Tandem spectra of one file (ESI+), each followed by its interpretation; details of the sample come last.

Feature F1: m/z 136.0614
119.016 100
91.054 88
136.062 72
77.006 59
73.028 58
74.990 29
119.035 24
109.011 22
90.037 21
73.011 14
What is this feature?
Small ions: 119.035 C5H3N4+, 91.054 C7H7+, 73.028 C3H5O2+. Possible markers: 91.054 (benzyl or tropylium). Formula: undetermined. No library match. RT 13.9 min.

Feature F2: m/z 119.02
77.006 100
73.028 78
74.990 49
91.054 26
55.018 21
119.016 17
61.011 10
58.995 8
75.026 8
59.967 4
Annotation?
Small ions: 73.028 C3H5O2+, 55.018 C3H3O+. Formula: undetermined. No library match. RT 13.9 min.

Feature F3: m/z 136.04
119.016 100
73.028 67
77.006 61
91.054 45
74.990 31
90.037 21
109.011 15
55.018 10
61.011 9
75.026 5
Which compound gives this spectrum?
Small ions: 55.018 C3H3O+. Formula: undetermined. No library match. RT 13.9 min.

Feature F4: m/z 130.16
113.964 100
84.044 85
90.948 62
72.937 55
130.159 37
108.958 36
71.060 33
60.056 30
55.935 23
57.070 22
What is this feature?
Small ions: 57.070 C4H9+. Formula: undetermined. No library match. RT 14.1 min.

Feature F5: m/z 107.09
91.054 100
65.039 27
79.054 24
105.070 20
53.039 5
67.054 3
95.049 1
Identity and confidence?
Formula: undetermined. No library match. RT 14.1 min.

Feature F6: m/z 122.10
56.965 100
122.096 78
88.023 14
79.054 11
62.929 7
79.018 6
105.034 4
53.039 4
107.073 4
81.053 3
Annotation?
Formula: undetermined. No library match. RT 14.1 min.

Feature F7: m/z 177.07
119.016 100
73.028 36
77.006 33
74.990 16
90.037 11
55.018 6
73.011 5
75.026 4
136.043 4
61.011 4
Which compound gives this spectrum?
Small ions: 73.028 C3H5O2+, 55.018 C3H3O+. Formula: undetermined. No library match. RT 14.1 min.

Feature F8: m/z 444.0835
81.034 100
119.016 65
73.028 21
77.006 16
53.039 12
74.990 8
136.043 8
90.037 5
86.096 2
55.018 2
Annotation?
Small ions: 81.034 C5H5O+, 73.028 C3H5O2+, 53.039 C4H5+. Formula: undetermined. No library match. RT 14.1 min.

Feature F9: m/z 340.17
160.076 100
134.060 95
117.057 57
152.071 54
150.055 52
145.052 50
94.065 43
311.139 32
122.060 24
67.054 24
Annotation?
Small ions: 152.071 C8H10NO2+, 122.060 C7H8NO+, 94.065 C6H8N+, 67.054 C5H7+. Formula: undetermined. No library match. RT 14.2 min.

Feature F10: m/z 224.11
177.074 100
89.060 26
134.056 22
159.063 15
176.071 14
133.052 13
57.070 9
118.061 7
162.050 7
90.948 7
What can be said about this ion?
Small ions: 57.070 C4H9+. Formula: undetermined. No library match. RT 14.2 min.

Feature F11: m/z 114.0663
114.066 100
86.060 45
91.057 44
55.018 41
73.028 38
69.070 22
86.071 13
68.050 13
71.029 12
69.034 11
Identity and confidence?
Small ions: 86.071 C3H8N3+, 86.060 C4H8NO+, 73.028 C3H5O2+, 69.070 C5H9+, 69.034 C4H5O+, 68.050 C4H6N+, 55.018 C3H3O+. Formula: undetermined. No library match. RT 14.2 min.

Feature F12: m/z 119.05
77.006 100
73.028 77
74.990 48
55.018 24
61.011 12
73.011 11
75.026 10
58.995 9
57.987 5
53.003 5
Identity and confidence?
Formula: undetermined. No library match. RT 14.2 min.

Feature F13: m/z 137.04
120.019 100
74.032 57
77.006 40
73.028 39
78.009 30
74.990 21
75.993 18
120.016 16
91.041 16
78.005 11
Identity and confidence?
Formula: undetermined. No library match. RT 14.2 min.

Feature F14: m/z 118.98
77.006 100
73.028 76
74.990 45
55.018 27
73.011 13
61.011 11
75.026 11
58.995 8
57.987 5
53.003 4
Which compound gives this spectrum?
Small ions: 55.018 C3H3O+. Formula: undetermined. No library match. RT 14.2 min.

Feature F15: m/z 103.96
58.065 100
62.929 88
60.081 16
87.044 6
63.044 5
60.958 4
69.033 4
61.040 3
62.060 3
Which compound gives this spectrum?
Formula: undetermined. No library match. RT 14.3 min.

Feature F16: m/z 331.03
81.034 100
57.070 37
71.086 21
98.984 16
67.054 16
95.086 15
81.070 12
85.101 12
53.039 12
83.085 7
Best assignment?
Small ions: 95.086 C7H11+, 85.101 C6H13+, 83.085 C6H11+, 81.070 C6H9+, 81.034 C5H5O+, 71.086 C5H11+, 67.054 C5H7+, 57.070 C4H9+, 53.039 C4H5+. Formula: undetermined. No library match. RT 14.3 min.

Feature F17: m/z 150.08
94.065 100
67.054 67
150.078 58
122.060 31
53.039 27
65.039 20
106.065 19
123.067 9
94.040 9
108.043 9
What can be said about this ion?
Small ions: 122.060 C7H8NO+, 106.065 C7H8N+, 94.065 C6H8N+. Formula: undetermined. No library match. RT 14.3 min.

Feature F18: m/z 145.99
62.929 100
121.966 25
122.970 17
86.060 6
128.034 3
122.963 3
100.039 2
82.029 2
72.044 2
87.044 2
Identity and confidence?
Likely inorganic or metal-containing ion. RT 14.3 min.

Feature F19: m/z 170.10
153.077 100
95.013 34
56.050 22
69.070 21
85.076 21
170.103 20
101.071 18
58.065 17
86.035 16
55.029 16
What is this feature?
Small ions: 101.071 C4H9N2O+, 69.070 C5H9+, 58.065 C3H8N+, 56.050 C3H6N+. Formula: undetermined. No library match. RT 14.3 min.

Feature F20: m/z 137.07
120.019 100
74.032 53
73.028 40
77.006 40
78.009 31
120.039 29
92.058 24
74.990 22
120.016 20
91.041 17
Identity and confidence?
Formula: undetermined. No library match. RT 14.4 min.

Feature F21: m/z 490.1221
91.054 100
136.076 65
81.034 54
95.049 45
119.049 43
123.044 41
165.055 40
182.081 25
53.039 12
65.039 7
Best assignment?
Small ions: 136.076 C8H10NO+, 123.044 C7H7O2+, 95.049 C6H7O+, 91.054 C7H7+, 81.034 C5H5O+, 65.039 C5H5+, 53.039 C4H5+. Possible markers: 136.076 (tyrosine immonium), 91.054 (benzyl or tropylium). Formula: undetermined. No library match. RT 14.4 min.

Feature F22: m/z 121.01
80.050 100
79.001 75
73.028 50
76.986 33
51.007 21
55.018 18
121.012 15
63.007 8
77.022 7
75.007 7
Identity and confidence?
Formula: undetermined. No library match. RT 14.4 min.

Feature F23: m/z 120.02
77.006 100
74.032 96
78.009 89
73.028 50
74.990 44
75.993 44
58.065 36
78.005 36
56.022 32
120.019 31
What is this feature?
Formula: undetermined. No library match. RT 14.4 min.

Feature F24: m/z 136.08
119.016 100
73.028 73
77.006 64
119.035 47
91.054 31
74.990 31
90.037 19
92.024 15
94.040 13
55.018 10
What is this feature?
Formula: undetermined. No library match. RT 14.5 min.

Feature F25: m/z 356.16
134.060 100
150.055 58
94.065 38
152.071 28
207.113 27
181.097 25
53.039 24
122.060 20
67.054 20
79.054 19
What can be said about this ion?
Small ions: 152.071 C8H10NO2+, 122.060 C7H8NO+, 94.065 C6H8N+, 79.054 C6H7+, 67.054 C5H7+, 53.039 C4H5+. Formula: undetermined. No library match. RT 14.5 min.

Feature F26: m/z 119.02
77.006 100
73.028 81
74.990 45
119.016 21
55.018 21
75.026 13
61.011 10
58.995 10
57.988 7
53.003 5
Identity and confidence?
Small ions: 73.028 C3H5O2+, 55.018 C3H3O+. Formula: undetermined. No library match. RT 14.5 min.

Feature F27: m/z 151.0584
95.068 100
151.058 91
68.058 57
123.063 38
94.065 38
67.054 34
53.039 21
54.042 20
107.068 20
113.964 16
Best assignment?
Small ions: 67.054 C5H7+, 53.039 C4H5+. Formula: undetermined. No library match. RT 14.6 min.

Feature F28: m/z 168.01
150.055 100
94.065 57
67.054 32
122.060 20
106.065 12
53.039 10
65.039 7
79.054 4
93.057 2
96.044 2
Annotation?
Small ions: 65.039 C5H5+, 53.039 C4H5+. Formula: undetermined. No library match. RT 14.6 min.

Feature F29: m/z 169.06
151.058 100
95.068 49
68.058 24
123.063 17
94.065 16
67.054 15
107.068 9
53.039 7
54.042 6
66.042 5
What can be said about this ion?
Small ions: 94.065 C6H8N+, 67.054 C5H7+, 53.039 C4H5+. Formula: undetermined. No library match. RT 14.6 min.

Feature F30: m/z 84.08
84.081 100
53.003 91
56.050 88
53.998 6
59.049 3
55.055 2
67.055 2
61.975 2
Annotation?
Small ions: 56.050 C3H6N+. Formula: undetermined. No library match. RT 14.6 min.

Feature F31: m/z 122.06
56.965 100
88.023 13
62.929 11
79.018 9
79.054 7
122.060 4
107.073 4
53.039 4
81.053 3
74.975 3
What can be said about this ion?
Small ions: 79.054 C6H7+, 79.018 C5H3O+. Formula: undetermined. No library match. RT 14.6 min.

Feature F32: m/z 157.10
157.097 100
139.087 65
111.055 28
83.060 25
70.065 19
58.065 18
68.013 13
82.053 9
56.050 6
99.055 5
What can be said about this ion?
Formula: undetermined. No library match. RT 14.6 min.

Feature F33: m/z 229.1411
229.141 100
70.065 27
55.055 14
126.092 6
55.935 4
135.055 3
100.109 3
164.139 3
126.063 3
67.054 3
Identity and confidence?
Small ions: 164.139 C6H18N3O2+, 70.065 C4H8N+. Possible markers: 70.065 (proline immonium). Formula: undetermined. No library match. RT 14.6 min.

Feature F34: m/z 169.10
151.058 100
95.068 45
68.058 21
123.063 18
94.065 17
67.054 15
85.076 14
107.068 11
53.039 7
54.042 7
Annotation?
Small ions: 67.054 C5H7+, 53.039 C4H5+. Formula: undetermined. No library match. RT 14.7 min.

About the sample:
MS platform: Q Exactive
Material: metabolite standard mixture 2 (amino acids, organic acids, sugars, lactones, carnitine, choline)
Method: MS/MS fragmentation, positive mode
Run type: standard
Title: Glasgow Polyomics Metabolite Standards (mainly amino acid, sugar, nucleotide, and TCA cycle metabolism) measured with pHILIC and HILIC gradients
Tags: Metabolite Standards, Reference Compounds, Amino acids, Sugars, TCA cycle intermediates, pHILIC
